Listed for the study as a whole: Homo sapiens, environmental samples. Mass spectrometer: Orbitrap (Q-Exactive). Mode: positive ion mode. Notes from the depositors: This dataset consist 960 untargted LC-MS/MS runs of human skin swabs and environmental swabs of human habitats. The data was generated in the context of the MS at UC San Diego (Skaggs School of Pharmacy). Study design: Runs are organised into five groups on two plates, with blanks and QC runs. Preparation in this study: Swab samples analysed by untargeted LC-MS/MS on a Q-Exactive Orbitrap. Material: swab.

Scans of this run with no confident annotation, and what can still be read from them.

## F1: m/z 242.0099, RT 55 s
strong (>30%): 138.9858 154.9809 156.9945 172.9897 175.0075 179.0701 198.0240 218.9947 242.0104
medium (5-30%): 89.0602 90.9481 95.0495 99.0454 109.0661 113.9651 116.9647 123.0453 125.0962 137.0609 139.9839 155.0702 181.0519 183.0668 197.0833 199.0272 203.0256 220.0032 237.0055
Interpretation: Reads as iron adduct ion (FeC8H12NO4+).

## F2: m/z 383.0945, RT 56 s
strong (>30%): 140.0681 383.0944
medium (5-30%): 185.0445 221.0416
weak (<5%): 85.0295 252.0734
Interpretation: Composition C15H20NaO10+; not identified further.

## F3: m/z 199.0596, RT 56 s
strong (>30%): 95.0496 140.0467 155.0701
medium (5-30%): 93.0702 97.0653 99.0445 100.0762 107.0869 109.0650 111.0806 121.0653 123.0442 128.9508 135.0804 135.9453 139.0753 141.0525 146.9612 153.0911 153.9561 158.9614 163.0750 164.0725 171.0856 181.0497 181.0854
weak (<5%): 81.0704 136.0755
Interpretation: Ion C9H11O5+, likely [M+H]+ of C9H10O5; structure open. This scan alone may not settle the call.
Ranked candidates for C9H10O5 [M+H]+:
Syringic acid, COc1cc(C(=O)O)cc(OC)c1O (0.27)
3-Hydroxy-4,5-dimethoxybenzoic acid, COc1cc(C(=O)O)cc(O)c1OC (0.13)
other (0.60)
Peak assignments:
181.0497 C9H9O4+ (H2O lost)
155.0701 C8H11O3+ (CO2 lost)
140.0467 C7H8O3+•
123.0442 C7H7O2+ (C2H4O3 lost)
121.0653 C8H9O+ (CH2O4 lost)
111.0806 C7H11O+ (C2O4 lost)
109.0650 C7H9O+ (C2H2O4 lost)
99.0445 C5H7O2+
97.0653 C6H9O+
95.0496 C6H7O+
93.0702 C7H9+
81.0704 C6H9+

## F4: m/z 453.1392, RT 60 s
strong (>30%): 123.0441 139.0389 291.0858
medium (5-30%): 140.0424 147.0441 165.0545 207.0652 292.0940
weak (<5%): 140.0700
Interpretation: [M+H]+ of C21H24O11; a weak lead is Catechin 7-O-glucopyranoside, OCC1OC(Oc2cc(O)c3c(c2)OC(c2ccc(O)c(O)c2)C(O)C3)C(O)C(O)C1O or something close to it.
Ranked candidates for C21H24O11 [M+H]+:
Catechin 7-O-glucopyranoside, OCC1OC(Oc2cc(O)c3c(c2)OC(c2ccc(O)c(O)c2)C(O)C3)C(O)C(O)C1O (0.50)
Catechin-5-O-glucoside, OCC1OC(Oc2cc(O)cc3c2CC(O)C(c2ccc(O)c(O)c2)O3)C(O)C(O)C1O (0.17)
Catechin 4'-O-glucopyranoside, OCC1OC(Oc2ccc(C3Oc4cc(O)cc(O)c4CC3O)cc2O)C(O)C(O)C1O (0.07)
Catechin 3'-glucoside, OCC1OC(Oc2cc(C3Oc4cc(O)cc(O)c4CC3O)ccc2O)C(O)C(O)C1O (0.05)
other (0.21)
Peak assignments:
291.0858 C15H15O6+
207.0652 C11H11O4+
165.0545 C9H9O3+
147.0441 C9H7O2+
139.0389 C7H7O3+
123.0441 C7H7O2+

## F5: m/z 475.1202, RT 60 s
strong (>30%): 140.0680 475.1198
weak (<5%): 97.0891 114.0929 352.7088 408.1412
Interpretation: Composition C21H24NaO11+; not identified further. Another ion of the same compound would help confirm this.

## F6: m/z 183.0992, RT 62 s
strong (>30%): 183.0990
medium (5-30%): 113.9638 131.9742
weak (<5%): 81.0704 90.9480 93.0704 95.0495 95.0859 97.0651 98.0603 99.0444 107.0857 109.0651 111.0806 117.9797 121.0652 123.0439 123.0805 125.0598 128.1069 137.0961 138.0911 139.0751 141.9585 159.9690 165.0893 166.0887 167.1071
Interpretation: Tentative composition C6H11N6O+. This scan alone may not settle the call.

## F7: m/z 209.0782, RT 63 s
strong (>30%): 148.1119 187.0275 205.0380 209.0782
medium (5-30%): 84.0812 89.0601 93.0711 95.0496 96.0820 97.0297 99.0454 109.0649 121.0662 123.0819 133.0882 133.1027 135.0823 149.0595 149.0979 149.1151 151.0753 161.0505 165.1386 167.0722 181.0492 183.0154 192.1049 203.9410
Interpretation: By mass alone: 109.0649 C7H9O+, 95.0496 C6H7O+, 89.0601 C4H9O2+. Commonly read as 89.0601 (polyethylene glycol unit), though other structures fit. Formula: undetermined. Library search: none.

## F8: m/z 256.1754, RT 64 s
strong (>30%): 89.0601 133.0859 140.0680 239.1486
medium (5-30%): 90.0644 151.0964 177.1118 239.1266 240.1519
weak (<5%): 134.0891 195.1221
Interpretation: [M+NH4]+ of C10H22O6, probably pentaethylene glycol, OCCOCCOCCOCCOCCO. Likely class: Organooxygen compounds.
Ranked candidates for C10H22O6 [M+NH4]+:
pentaethylene glycol, OCCOCCOCCOCCOCCO (0.82)
other (0.18)
Peak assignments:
239.1486 C10H23O6+ (NH3 lost)
195.1221 C8H19O5+ (*OCCOCCOCCOCCO)
177.1118 C8H17O4+ (*CCOCCOCCOCCO)
151.0964 C6H15O4+ (*OCCOCCOCCO)
133.0859 C6H13O3+ (*CCOCCOCCO)
89.0601 C4H9O2+ (*CCOCCO)

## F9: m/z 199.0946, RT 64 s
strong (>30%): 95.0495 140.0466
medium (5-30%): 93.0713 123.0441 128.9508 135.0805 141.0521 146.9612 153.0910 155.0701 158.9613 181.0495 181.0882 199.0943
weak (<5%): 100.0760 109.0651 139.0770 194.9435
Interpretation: Tentative composition C8H16NaO4+. Another ion of the same compound would help confirm this. Much of the strong signal is not assigned to this ion.

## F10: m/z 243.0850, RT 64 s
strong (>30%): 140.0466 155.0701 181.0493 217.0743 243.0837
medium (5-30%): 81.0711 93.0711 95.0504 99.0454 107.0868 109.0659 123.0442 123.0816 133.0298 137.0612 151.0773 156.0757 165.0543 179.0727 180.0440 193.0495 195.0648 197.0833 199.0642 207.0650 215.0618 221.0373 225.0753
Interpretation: Losses from the precursor: H2O to 225.0753, 2 H2O to 207.0650. Formula candidates: C11H15O6+ (score 0.75, explains 56%). The first would be C11H14O6 as [M+H]+. Assuming C11H15O6+: fragments: 225.0753 C11H13O5+, 207.0650 C11H11O4+, 195.0648 C10H11O4+, 193.0495 C10H9O4+, 181.0493 C9H9O4+, 165.0543 C9H9O3+, 155.0701 C8H11O3+, 123.0442 C7H7O2+. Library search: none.

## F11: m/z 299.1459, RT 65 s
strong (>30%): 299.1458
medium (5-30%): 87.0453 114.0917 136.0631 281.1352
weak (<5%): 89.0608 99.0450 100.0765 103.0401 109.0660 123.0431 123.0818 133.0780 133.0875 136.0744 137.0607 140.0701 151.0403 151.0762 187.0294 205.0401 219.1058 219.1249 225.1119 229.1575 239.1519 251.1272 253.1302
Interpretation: Tentative composition C13H24NaO6+. This scan alone may not settle the call.

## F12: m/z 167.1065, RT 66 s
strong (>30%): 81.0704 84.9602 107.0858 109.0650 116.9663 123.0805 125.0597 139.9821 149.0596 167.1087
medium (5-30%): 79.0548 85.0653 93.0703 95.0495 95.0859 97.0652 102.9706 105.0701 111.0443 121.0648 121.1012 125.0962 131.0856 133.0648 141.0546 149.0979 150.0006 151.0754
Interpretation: Losses from the precursor: C3H6 to 125.0597, C2H6O to 121.0648, C4H8 to 111.0443, C2H4O2 to 107.0858. By mass alone: 125.0962 C8H13O+, 125.0597 C7H9O2+, 123.0805 C8H11O+, 121.1012 C9H13+, 121.0648 C8H9O+, 111.0443 C6H7O2+, 109.0650 C7H9O+, 107.0858 C8H11+, 105.0701 C8H9+, 97.0652 C6H9O+, 95.0859 C7H11+, 95.0495 C6H7O+, 93.0703 C7H9+, 85.0653 C5H9O+, 81.0704 C6H9+, 79.0548 C6H7+. Formula: undetermined. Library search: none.

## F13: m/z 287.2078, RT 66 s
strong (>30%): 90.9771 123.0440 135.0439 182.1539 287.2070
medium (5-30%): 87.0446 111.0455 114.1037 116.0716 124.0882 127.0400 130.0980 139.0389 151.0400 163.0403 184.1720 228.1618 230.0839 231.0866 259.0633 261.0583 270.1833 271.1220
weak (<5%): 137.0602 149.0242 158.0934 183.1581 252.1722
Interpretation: By mass alone: 87.0446 C4H7O2+. Formula: undetermined. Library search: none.

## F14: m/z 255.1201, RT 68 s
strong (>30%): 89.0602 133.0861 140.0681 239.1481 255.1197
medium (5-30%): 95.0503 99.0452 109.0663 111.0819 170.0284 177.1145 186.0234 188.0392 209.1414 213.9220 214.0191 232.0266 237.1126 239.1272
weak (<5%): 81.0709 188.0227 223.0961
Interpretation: Tentative composition C11H20NaO5+. The call may need more than this one scan.

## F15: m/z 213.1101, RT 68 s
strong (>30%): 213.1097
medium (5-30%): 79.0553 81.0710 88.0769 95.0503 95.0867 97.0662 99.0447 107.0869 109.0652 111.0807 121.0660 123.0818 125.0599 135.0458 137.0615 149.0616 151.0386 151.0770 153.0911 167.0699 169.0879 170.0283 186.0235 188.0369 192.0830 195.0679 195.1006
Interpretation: Tentative composition C9H18NaO4+. The call may need more than this one scan.
